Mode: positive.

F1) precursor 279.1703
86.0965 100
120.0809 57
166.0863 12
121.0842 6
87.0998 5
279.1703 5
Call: Tentatively H-Leu-Phe-OH, CC(C)CC(N)C(=O)NC(Cc1ccccc1)C(=O)O or a related isomer (C15H22N2O3, [M+H]+). Likely class: Carboxylic acids and derivatives. Estimated probability 0.53. Observed at 2.6 min.
Peak assignments: 86.0965 = C5H12N+; 120.0809 = C8H10N+; 166.0863 = C9H12NO2+; 279.1703 = C15H23N2O3+ (precursor)
Possible structures for C15H22N2O3 [M+H]+ (probability): 53% H-Leu-Phe-OH, CC(C)CC(N)C(=O)NC(Cc1ccccc1)C(=O)O; 6% H-Ile-Phe, CCC(C)C(N)C(=O)NC(Cc1ccccc1)C(=O)O; 41% other

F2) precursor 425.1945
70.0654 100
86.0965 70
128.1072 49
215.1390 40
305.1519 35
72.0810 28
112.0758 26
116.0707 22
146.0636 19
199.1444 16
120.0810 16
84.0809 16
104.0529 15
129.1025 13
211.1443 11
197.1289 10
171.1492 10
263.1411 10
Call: C17H33N2O8S+; most likely C17H32N2O8S as [M+H]+. No structure assigned. This scan alone may not settle the call. Estimated probability 0.72. Observed at 2.6 min.
Peak assignments: 70.0654 = C4H8N+; 72.0810 = C4H10N+; 84.0809 = C5H10N+; 86.0965 = C5H12N+; 104.0529 = C4H10NS+; 112.0758 = C6H10NO+; 116.0707 = C5H10NO2+; 120.0810 = C8H10N+; 128.1072 = C7H14NO+; 129.1025 = C6H13N2O+; 146.0636 = C6H12NOS+; 171.1492 = C9H19N2O+; 197.1289 = C10H17N2O2+; 199.1444 = C10H19N2O2+; 211.1443 = C11H19N2O2+; 215.1390 = C10H19N2O3+

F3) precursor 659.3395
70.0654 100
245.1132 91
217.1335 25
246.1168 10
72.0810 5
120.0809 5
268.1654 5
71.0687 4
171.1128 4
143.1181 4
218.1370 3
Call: [M+H]+ of C32H46N6O9; probably CC(NC(=O)C(N)C(C)C)C(=O)N1CCCC1C(=O)NC(Cc1ccccc1)C(=O)N1CCCC1C(=O)NC(CCC(=O)O)C(=O)O or a near isomer. Likely class: Carboxylic acids and derivatives. Estimated probability 0.74. Observed at 2.7 min.
Peak assignments: 70.0654 = C4H8N+; 72.0810 = C4H10N+; 120.0809 = C8H10N+; 217.1335 = C13H17N2O+; 245.1132 = C10H17N2O5+; 268.1654 = C13H22N3O3+
Possible structures for C32H46N6O9 [M+H]+ (probability): 74% CC(NC(=O)C(N)C(C)C)C(=O)N1CCCC1C(=O)NC(Cc1ccccc1)C(=O)N1CCCC1C(=O)NC(CCC(=O)O)C(=O)O; 26% other

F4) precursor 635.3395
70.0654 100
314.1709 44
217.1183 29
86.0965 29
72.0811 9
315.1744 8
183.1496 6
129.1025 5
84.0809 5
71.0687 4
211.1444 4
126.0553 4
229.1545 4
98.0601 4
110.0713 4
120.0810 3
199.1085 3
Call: Tentative composition C30H47N6O9+. Estimated probability 0.89. Observed at 2.6 min.
Peak assignments: 70.0654 = C4H8N+; 72.0811 = C4H10N+; 84.0809 = C5H10N+; 86.0965 = C5H12N+; 129.1025 = C6H13N2O+; 183.1496 = C10H19N2O+; 211.1444 = C11H19N2O2+; 217.1183 = C9H17N2O4+; 314.1709 = C14H24N3O5+

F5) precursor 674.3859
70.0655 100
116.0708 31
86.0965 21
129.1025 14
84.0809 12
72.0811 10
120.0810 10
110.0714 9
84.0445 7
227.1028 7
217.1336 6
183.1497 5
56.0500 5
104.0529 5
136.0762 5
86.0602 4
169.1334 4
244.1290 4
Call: C31H53N7NaO8+; most likely C31H53N7O8 as [M+Na]+. No structure assigned. This scan alone may not settle the call. Estimated probability 0.83. Observed at 2.6 min.
Peak assignments: 56.0500 = C3H6N+; 70.0655 = C4H8N+; 72.0811 = C4H10N+; 84.0445 = C4H6NO+; 84.0809 = C5H10N+; 86.0602 = C4H8NO+; 86.0965 = C5H12N+; 110.0714 = C5H8N3+; 116.0708 = C5H10NO2+; 120.0810 = C8H10N+; 129.1025 = C6H13N2O+; 136.0762 = C8H10NO+; 183.1497 = C10H19N2O+; 217.1336 = C13H17N2O+; 227.1028 = C10H15N2O4+

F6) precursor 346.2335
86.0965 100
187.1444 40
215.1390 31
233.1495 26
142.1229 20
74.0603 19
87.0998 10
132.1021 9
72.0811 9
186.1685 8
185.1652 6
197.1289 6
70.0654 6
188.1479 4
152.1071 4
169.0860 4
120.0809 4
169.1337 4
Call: Tentatively Thr-Leu-Ile, CCC(C)C(NC(=O)C(CC(C)C)NC(=O)C(N)C(C)O)C(=O)O or a related isomer (C16H31N3O5, [M+H]+). Likely class: Polypeptides. Estimated probability 0.52. Observed at 2.6 min.
Peak assignments: 70.0654 = C4H8N+; 72.0811 = C4H10N+; 74.0603 = C3H8NO+; 86.0965 = C5H12N+; 120.0809 = C8H10N+; 132.1021 = C6H14NO2+; 142.1229 = C8H16NO+; 152.1071 = C9H14NO+; 169.0860 = C9H13O3+; 185.1652 = C10H21N2O+; 187.1444 = C9H19N2O2+; 197.1289 = C10H17N2O2+; 215.1390 = C10H19N2O3+; 233.1495 = C10H21N2O4+
Possible structures for C16H31N3O5 [M+H]+ (probability): 13% Thr-Ile-Ile, CCC(C)C(NC(=O)C(NC(=O)C(N)C(C)O)C(C)CC)C(=O)O; 7% Thr-Ile-Leu, CCC(C)C(NC(=O)C(N)C(C)O)C(=O)NC(CC(C)C)C(=O)O; 5% Thr-Leu-Ile, CCC(C)C(NC(=O)C(CC(C)C)NC(=O)C(N)C(C)O)C(=O)O; 75% other

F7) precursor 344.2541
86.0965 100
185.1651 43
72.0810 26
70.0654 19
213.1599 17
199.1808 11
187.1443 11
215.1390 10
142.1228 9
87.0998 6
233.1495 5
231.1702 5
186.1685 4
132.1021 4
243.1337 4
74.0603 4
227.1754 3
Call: Tentatively Val-Leu-Ile, CCC(C)C(NC(=O)C(CC(C)C)NC(=O)C(N)C(C)C)C(=O)O or a related isomer (C17H33N3O4, [M+H]+). Likely class: Polypeptides. Estimated probability 0.51. Observed at 2.6 min.
Peak assignments: 70.0654 = C4H8N+; 72.0810 = C4H10N+; 86.0965 = C5H12N+; 132.1021 = C6H14NO2+; 142.1228 = C8H16NO+; 185.1651 = C10H21N2O+; 187.1443 = C9H19N2O2+; 199.1808 = C11H23N2O+; 213.1599 = C11H21N2O2+; 215.1390 = C10H19N2O3+; 231.1702 = C11H23N2O3+; 233.1495 = C10H21N2O4+
Possible structures for C17H33N3O4 [M+H]+ (probability): 6% Val-Ile-Ile, CCC(C)C(NC(=O)C(NC(=O)C(N)C(C)C)C(C)CC)C(=O)O; 4% Val-Ile-Leu, CCC(C)C(NC(=O)C(N)C(C)C)C(=O)NC(CC(C)C)C(=O)O; 3% Val-Leu-Ile, CCC(C)C(NC(=O)C(CC(C)C)NC(=O)C(N)C(C)C)C(=O)O; 87% other

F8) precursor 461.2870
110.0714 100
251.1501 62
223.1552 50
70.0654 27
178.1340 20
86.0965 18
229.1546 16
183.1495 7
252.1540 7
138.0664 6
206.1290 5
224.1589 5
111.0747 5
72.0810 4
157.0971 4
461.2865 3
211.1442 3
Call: Tentative composition C23H37N6O4+. Another ion of the same compound would help confirm this. Estimated probability 0.89. Observed at 2.6 min.
Peak assignments: 70.0654 = C4H8N+; 72.0810 = C4H10N+; 86.0965 = C5H12N+; 110.0714 = C5H8N3+; 138.0664 = C6H8N3O+; 178.1340 = C10H16N3+; 183.1495 = C10H19N2O+; 206.1290 = C11H16N3O+; 223.1552 = C11H19N4O+; 229.1546 = C11H21N2O3+; 251.1501 = C12H19N4O2+; 461.2865 = C23H37N6O4+ (precursor)

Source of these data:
MS platform: Q Exactive
Run type: blank
Dataset: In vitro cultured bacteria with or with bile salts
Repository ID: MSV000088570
